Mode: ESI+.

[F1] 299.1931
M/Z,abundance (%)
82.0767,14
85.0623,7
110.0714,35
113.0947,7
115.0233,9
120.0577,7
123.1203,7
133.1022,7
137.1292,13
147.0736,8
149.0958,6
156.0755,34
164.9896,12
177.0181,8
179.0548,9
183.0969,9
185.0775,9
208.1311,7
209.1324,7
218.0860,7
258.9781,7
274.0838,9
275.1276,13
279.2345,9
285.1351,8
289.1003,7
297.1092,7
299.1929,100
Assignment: No annotation. Elutes at 329 s.

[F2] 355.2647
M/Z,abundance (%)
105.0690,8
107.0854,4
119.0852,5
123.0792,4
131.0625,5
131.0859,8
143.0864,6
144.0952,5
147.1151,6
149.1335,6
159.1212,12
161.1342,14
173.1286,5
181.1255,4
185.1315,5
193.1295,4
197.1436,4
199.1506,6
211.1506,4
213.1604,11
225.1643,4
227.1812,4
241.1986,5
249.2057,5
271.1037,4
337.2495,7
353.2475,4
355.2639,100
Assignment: Ion formula C24H35O2+; adduct and structure open. A better scan would help confirm this. Elutes at 321 s.

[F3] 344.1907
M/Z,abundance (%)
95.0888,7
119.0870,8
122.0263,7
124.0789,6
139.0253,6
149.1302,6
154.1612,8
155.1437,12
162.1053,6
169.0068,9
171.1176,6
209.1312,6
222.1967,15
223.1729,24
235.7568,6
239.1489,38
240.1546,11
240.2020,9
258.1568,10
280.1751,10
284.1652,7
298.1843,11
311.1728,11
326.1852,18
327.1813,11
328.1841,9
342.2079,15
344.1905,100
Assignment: Tentative composition C17H30NO4S+. A better scan would help confirm this. Elutes at 328 s.

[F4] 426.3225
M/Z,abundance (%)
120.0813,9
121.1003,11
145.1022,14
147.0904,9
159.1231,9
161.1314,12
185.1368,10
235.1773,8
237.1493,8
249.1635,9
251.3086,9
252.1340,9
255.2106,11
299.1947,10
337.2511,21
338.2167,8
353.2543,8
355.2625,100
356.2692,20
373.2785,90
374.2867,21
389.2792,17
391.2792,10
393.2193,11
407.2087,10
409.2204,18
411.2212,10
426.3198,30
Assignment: Ion formula C24H44NO5+; adduct and structure open. A better scan would help confirm this. Elutes at 323 s.

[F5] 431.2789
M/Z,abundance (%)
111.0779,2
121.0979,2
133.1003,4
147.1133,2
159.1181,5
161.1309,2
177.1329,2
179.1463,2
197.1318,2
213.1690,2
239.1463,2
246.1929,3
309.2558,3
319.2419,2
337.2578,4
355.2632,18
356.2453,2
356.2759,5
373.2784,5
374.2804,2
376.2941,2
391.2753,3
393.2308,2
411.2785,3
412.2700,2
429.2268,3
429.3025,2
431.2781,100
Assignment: Tentative composition C24H40NaO5+. Elutes at 322 s.

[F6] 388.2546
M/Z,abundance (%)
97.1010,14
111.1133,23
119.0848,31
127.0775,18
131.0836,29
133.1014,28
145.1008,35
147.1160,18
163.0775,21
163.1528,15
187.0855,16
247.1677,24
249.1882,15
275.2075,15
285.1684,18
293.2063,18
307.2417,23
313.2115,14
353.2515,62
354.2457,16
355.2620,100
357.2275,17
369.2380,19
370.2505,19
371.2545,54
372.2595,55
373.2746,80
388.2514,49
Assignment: By mass alone: 145.1008 C11H13+, 133.1014 C10H13+, 97.1010 C7H13+. Elutes at 327 s.

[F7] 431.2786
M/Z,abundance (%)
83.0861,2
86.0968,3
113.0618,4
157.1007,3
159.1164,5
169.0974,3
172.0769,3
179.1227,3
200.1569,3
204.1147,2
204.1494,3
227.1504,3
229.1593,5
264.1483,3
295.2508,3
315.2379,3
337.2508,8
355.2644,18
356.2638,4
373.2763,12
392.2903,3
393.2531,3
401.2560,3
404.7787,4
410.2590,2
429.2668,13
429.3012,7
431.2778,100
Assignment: By mass alone: 157.1007 C12H13+, 86.0968 C5H12N+, 83.0861 C6H11+. Elutes at 321 s.

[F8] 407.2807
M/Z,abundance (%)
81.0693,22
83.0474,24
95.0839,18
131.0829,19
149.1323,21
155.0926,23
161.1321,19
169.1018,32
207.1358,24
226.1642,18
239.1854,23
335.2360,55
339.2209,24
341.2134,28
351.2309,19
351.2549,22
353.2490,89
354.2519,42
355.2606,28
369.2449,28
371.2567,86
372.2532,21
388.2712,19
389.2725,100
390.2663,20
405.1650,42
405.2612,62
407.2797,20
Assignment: Ion formula C24H39O5+; adduct and structure open. Elutes at 329 s.

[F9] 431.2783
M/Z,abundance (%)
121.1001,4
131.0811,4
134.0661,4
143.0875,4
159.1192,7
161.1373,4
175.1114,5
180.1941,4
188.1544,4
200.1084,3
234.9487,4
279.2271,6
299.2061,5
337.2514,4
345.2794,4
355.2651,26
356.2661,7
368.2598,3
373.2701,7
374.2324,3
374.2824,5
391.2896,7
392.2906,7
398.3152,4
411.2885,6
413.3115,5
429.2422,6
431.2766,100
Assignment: Ion formula C24H40NaO5+; adduct and structure open. Elutes at 320 s.

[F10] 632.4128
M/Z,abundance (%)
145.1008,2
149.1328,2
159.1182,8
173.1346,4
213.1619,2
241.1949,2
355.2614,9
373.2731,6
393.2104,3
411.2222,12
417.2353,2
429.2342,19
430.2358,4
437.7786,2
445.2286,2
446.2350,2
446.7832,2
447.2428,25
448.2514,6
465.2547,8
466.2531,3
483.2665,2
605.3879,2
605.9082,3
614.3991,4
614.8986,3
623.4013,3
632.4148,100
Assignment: By mass alone: 159.1182 C12H15+, 149.1328 C11H17+, 145.1008 C11H13+. Elutes at 320 s.

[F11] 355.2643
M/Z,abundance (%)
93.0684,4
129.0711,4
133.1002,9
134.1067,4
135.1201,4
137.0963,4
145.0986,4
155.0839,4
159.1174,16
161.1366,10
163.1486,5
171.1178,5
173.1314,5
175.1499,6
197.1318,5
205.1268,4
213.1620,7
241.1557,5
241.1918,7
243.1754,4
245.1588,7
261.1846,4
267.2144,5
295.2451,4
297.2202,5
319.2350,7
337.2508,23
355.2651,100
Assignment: Ion formula C24H35O2+; adduct and structure open. A better scan would help confirm this. Elutes at 320 s.

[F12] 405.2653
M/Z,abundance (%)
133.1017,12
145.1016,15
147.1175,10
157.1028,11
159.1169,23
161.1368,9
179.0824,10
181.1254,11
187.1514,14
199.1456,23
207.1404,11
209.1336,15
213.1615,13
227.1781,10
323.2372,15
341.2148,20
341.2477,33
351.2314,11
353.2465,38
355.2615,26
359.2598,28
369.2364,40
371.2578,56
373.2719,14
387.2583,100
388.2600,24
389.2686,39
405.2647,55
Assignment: Ion formula C24H37O5+; adduct and structure open. Elutes at 330 s.

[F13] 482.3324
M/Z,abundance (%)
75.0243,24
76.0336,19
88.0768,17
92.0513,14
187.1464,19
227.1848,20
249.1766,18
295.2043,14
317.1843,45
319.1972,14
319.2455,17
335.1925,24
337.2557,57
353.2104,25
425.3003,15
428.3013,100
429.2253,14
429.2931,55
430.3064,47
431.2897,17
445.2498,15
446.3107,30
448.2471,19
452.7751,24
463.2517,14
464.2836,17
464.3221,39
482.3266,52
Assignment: Tentative formulas, best first: C27H48NO4S+, score 0.30. Neutral losses: H2O to 464.3221, 2 H2O to 446.3107, 3 H2O to 428.3013. By mass alone: 88.0768 C4H10NO+. Elutes at 324 s.

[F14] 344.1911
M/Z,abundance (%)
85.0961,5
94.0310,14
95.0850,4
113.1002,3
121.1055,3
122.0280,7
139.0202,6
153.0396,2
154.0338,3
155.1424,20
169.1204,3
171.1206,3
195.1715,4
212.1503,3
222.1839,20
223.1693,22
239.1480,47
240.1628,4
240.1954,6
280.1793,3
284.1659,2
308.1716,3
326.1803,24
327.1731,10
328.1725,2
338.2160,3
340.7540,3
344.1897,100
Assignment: C17H30NO4S+; most likely C17H29NO4S as [M+H]+. No structure assigned. Elutes at 330 s.
Fragment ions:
344.1897 precursor
326.1803 C17H28NO3S+ (loss of H2O)
240.1954 C14H26NO2+
239.1480 C14H23OS+
223.1693 C14H23O2+
171.1206 C10H19S+
155.1424 C10H19O+
122.0280 C3H8NO2S+
95.0850 C7H11+

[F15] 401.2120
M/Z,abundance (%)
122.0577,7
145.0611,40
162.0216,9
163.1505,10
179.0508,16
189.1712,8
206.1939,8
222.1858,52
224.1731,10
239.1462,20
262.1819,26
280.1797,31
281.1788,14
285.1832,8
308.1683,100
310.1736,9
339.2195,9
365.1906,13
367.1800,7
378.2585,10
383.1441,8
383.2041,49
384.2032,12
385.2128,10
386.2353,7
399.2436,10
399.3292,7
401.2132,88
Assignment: C19H33N2O5S+; most likely C19H32N2O5S as [M+H]+. No structure assigned. Elutes at 323 s.
Fragment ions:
401.2132 precursor
365.1906 C19H29N2O3S+ (loss of 2 H2O)
339.2195 C19H31O5+ (loss of H2N2S)
308.1683 C17H26NO2S+ (loss of C2H7NO3)
285.1832 C14H25N2O4+
281.1788 C13H29O4S+
280.1797 C15H24N2O3+•
262.1819 C16H24NO2+
239.1462 C14H23OS+
222.1858 C14H24NO+
145.0611 C5H9N2O3+

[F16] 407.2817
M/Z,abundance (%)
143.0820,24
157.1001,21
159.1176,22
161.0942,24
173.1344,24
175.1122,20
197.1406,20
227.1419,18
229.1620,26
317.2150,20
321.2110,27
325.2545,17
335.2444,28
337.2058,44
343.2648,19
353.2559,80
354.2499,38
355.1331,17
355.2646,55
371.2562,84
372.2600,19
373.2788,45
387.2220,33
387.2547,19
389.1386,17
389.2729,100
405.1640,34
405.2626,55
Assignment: Ion formula C24H39O5+; adduct and structure open. A better scan would help confirm this. Much of the strong signal is not assigned to this ion. Elutes at 328 s.

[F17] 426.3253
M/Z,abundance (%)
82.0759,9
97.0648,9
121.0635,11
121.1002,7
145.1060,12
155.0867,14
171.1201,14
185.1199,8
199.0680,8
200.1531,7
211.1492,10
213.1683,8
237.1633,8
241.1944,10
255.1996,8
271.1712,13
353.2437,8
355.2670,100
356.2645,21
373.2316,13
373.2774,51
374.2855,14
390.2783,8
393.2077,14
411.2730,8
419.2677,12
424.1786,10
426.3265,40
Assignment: Tentative composition C24H44NO5+. A better scan would help confirm this. Much of the strong signal is not assigned to this ion. Elutes at 323 s.

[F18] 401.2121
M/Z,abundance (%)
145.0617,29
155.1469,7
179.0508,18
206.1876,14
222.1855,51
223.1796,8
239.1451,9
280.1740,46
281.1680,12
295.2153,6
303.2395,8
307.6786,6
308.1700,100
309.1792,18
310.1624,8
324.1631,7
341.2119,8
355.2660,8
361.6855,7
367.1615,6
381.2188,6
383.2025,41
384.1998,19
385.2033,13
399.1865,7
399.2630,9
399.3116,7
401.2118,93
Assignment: C19H33N2O5S+; most likely C19H32N2O5S as [M+H]+. No structure assigned. Elutes at 325 s.
Fragment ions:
401.2118 precursor
383.2025 C19H31N2O4S+ (loss of H2O)
324.1631 C17H26NO3S+ (loss of C2H7NO2)
308.1700 C17H26NO2S+ (loss of C2H7NO3)
281.1680 C15H25N2OS+
280.1740 C16H26NOS+
239.1451 C17H19O+
222.1855 C14H24NO+
145.0617 C5H9N2O3+

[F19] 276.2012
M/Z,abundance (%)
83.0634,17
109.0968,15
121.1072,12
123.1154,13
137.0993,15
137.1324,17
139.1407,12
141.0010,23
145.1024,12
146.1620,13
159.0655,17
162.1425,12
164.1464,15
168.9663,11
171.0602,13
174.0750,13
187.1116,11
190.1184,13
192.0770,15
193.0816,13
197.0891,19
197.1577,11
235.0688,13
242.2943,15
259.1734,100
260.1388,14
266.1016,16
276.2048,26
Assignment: Neutral losses: NH3 to 259.1734. Elutes at 328 s.

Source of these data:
Species: Mus musculus
Instrument: maXis
Preparation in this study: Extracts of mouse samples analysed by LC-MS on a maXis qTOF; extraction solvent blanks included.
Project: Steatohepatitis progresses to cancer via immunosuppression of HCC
